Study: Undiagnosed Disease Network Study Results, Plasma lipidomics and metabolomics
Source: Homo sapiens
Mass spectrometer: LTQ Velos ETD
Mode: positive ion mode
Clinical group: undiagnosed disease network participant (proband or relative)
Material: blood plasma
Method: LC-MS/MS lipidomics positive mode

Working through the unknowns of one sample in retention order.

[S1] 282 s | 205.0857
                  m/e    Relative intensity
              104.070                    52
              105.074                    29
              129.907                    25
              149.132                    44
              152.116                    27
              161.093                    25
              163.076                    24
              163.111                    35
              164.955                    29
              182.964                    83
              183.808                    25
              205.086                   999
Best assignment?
Best ion formula, uncertain: C12H13O3+. This scan alone may not settle the call.

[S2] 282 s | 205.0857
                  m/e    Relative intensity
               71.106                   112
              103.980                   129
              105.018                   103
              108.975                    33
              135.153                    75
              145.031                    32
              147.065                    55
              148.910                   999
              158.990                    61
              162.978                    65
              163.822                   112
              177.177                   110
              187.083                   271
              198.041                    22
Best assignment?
Best ion formula, uncertain: C12H13O3+. This scan alone may not settle the call. Much of the strong signal is not assigned to this ion.

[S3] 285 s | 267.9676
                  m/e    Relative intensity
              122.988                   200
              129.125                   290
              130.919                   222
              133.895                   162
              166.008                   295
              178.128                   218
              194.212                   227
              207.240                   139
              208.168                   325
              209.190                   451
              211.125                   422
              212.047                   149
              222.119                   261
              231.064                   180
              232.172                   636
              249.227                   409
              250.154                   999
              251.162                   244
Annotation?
Reads as inorganic or metal-containing ion. This scan alone may not settle the call.

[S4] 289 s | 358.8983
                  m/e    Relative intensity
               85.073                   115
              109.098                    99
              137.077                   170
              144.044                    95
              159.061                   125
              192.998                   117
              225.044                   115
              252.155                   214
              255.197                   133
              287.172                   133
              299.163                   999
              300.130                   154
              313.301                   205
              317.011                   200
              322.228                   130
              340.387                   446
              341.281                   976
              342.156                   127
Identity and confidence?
Reads as inorganic or metal-containing ion. This scan alone may not settle the call.

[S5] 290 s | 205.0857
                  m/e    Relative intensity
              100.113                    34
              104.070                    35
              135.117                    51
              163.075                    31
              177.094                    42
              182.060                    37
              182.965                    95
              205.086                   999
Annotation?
Best ion formula, uncertain: C12H13O3+. This scan alone may not settle the call.

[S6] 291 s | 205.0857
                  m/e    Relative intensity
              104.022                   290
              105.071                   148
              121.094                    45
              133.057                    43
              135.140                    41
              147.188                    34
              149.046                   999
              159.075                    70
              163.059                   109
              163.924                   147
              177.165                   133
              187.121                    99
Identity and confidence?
Reads as siloxane background ion. This scan alone may not settle the call.

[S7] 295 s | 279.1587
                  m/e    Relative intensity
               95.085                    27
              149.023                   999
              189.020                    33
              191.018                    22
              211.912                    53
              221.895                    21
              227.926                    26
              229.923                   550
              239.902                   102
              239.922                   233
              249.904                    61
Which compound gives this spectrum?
Tentatively Dibutyl phthalate, CCCCOC(=O)c1ccccc1C(=O)OCCCC or a related isomer (C16H22O4, [M+H]+).
Candidates for C16H22O4 [M+H]+, with the chance of each: Dibutyl phthalate, CCCCOC(=O)c1ccccc1C(=O)OCCCC: 0.62 | other: 0.38
Peak formulas, by exact mass: m/z 149.023 C8H5O3+ (C8H18O lost)

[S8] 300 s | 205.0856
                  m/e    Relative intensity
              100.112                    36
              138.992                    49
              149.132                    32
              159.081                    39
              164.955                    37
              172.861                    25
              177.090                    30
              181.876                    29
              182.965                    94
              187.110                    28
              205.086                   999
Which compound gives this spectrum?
Best ion formula, uncertain: C12H13O3+.

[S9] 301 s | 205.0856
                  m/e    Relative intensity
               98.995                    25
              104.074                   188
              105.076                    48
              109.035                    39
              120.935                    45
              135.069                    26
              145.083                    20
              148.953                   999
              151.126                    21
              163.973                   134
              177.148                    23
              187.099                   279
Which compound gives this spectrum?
Best ion formula, uncertain: C12H13O3+. This scan alone may not settle the call. Much of the strong signal is not assigned to this ion.

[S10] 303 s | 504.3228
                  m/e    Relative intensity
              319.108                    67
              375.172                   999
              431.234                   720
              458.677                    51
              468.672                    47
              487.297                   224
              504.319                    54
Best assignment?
Best ion formula, uncertain: C29H47NO4P+.
Candidates for C29H43O4P [M+NH4]+, with the chance of each: CC(C)(C)c1cc2c(c(C(C)(C)C)c1)OP(=O)(O)Oc1c(cc(C(C)(C)C)cc1C(C)(C)C)C2: 0.47 | other: 0.53
Peak formulas, by exact mass: m/z 504.319 C29H47NO4P+ (precursor) | m/z 487.297 C29H44O4P+ (NH3 lost) | m/z 431.234 C25H36O4P+ (C4H11N lost) | m/z 375.172 C21H28O4P+ (C8H19N lost) | m/z 319.108 C17H20O4P+ (C12H27N lost)

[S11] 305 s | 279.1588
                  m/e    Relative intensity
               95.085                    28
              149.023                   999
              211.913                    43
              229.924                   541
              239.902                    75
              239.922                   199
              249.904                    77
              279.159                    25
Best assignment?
Tentatively Dibutyl phthalate, CCCCOC(=O)c1ccccc1C(=O)OCCCC or a related isomer (C16H22O4, [M+H]+).
Candidates for C16H22O4 [M+H]+, with the chance of each: Dibutyl phthalate, CCCCOC(=O)c1ccccc1C(=O)OCCCC: 0.62 | other: 0.38
Peak formulas, by exact mass: m/z 279.159 C16H23O4+ (precursor) | m/z 149.023 C8H5O3+ (C8H18O lost)

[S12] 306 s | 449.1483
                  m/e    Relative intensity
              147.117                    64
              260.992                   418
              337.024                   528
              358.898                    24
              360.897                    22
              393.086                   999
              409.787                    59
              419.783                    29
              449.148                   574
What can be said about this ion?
Neutral losses: C4H8 to 393.086. Low-mass fragments fit 147.117 C11H15+. Formula candidates: C20H25N4O6S+ (72% of fragment height); C19H31O8P2+ (75% of fragment height).

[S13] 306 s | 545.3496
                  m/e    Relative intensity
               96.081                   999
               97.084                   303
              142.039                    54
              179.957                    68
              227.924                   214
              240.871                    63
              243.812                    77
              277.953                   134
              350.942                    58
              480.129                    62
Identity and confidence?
Best ion formula, uncertain: C31H50N2O4P+. This ion alone may not settle the call.
Peak formulas, by exact mass: m/z 96.081 C6H10N+

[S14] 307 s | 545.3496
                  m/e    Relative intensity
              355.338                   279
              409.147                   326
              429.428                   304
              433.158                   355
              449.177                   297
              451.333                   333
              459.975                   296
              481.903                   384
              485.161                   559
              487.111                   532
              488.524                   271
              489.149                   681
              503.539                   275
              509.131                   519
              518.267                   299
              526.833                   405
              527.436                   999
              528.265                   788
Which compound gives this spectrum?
Best ion formula, uncertain: C31H50N2O4P+. This ion alone may not settle the call. Much of the strong signal is not assigned to this ion.

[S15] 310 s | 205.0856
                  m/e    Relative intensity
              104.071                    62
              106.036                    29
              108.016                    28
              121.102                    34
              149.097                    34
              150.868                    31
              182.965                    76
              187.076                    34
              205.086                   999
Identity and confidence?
Best ion formula, uncertain: C12H13O3+. This scan alone may not settle the call.
